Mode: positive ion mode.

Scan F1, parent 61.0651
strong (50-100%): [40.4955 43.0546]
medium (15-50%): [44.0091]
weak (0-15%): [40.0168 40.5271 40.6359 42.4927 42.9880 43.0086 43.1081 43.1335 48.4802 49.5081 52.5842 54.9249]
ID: Best ion formula, uncertain: C3H9O+. A better scan would help confirm this. Retention 83 s.

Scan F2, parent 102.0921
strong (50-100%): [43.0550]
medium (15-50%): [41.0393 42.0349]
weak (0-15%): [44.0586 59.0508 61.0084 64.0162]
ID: By mass alone: 43.0550 C3H7+, 41.0393 C3H5+. Retention 99 s.

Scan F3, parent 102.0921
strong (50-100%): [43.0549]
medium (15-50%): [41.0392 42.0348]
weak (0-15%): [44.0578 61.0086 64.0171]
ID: Best ion formula, uncertain: C5H12NO+. (p = 0.87). Retention 25 s.
Peak assignments: m/z 41.0392 C3H5+ (C2H7NO lost); m/z 42.0348 C2H4N+ (C3H8O lost); m/z 43.0549 C3H7+ (C2H5NO lost)

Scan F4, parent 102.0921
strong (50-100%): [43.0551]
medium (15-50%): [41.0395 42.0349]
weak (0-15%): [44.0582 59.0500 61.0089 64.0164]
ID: Best ion formula, uncertain: C5H12NO+. (p = 0.87). Retention 55 s.
Peak assignments: m/z 41.0395 C3H5+ (C2H7NO lost); m/z 43.0551 C3H7+ (C2H5NO lost)

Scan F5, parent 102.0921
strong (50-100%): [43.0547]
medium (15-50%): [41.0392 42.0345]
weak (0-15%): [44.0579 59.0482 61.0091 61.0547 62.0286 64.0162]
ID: Best ion formula, uncertain: C5H12NO+. (p = 0.87). Retention 169 s.
Peak assignments: m/z 41.0392 C3H5+ (C2H7NO lost); m/z 42.0345 C2H4N+ (C3H8O lost); m/z 43.0547 C3H7+ (C2H5NO lost)

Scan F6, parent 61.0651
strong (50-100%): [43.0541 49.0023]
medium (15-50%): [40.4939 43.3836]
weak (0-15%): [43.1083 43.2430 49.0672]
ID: Composition C3H9O+; not identified further. A better scan would help confirm this. Some main peaks are unassigned, so the spectrum may be mixed. Retention 116 s.

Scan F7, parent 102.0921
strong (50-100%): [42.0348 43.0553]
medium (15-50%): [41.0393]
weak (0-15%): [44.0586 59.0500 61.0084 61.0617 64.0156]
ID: By mass alone: 42.0348 C2H4N+, 41.0393 C3H5+. Retention 132 s.

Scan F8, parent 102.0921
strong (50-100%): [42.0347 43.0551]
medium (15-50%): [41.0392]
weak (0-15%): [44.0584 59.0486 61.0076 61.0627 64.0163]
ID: Best ion formula, uncertain: C5H12NO+. (p = 0.87). Retention 324 s.
Peak assignments: m/z 41.0392 C3H5+ (C2H7NO lost); m/z 42.0347 C2H4N+ (C3H8O lost); m/z 43.0551 C3H7+ (C2H5NO lost)

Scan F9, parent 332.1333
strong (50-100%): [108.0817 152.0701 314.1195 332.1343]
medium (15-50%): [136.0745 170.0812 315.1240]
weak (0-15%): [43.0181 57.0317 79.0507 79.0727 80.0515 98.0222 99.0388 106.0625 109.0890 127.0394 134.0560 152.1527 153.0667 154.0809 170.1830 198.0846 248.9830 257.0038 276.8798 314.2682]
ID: Mass differences fit C6H10O5 to 170.0812, C6H12O6 to 152.0701. By mass alone: 170.0812 C8H12NO3+. Retention 473 s.

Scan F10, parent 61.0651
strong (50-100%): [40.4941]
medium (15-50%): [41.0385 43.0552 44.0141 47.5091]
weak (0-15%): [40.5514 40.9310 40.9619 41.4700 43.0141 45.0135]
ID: Best ion formula, uncertain: C3H9O+. A better scan would help confirm this. Some main peaks are unassigned, so the spectrum may be mixed. Retention 84 s.

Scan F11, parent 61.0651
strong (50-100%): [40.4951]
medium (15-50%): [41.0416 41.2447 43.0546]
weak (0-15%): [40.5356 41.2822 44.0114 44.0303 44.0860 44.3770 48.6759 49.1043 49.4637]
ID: Composition C3H9O+; not identified further. A better scan would help confirm this. Some main peaks are unassigned, so the spectrum may be mixed. Retention 110 s.

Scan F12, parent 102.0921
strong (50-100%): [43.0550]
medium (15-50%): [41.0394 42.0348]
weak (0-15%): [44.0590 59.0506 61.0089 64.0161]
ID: Best ion formula, uncertain: C5H12NO+. (p = 0.87). Retention 299 s.
Peak assignments: m/z 41.0394 C3H5+ (C2H7NO lost); m/z 42.0348 C2H4N+ (C3H8O lost); m/z 43.0550 C3H7+ (C2H5NO lost)

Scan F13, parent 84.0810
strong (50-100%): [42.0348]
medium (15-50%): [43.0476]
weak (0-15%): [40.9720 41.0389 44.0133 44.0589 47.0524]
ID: Best ion formula, uncertain: C5H10N+. This ion alone may not settle the call. (p = 0.85). Retention 56 s.
Peak assignments: m/z 41.0389 C3H5+ (C2H5N lost); m/z 42.0348 C2H4N+ (C3H6 lost)

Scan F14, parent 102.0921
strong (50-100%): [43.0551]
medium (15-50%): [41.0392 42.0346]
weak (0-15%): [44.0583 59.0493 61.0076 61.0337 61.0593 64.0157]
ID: Best ion formula, uncertain: C5H12NO+. (p = 0.87). Retention 370 s.
Peak assignments: m/z 41.0392 C3H5+ (C2H7NO lost); m/z 42.0346 C2H4N+ (C3H8O lost); m/z 43.0551 C3H7+ (C2H5NO lost)

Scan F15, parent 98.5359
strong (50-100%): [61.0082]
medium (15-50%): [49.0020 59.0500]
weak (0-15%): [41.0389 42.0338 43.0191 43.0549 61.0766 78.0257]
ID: No confident match or formula. Retention 188 s.

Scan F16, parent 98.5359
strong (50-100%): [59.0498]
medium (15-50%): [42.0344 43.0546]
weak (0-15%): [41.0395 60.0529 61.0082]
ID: Not annotated. Retention 135 s.

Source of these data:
Source: Fraxinus excelsior
Acquired on: 6520 Q-TOF LC/MS (Agilent)
Study design: Untargeted leaf metabolomics of ash (Fraxinus excelsior) trees with low or high susceptibility to ash dieback caused by Hymenoscyphus fraxineus. Five tolerant and five susceptible genotypes were each sampled in triplicate to find discriminating features such as iridoid glycosides.
Genotype: tree genotype F
Health: high susceptibility to ash dieback
Material: leaf
Extract: 80% methanol
Study: MetaboLights MTBLS372 - GNPS Metabolomic profiling of Fraxinus excelsior genotypes tolerant or susceptible to ash dieback disease reveals changes in iridoid glycosides
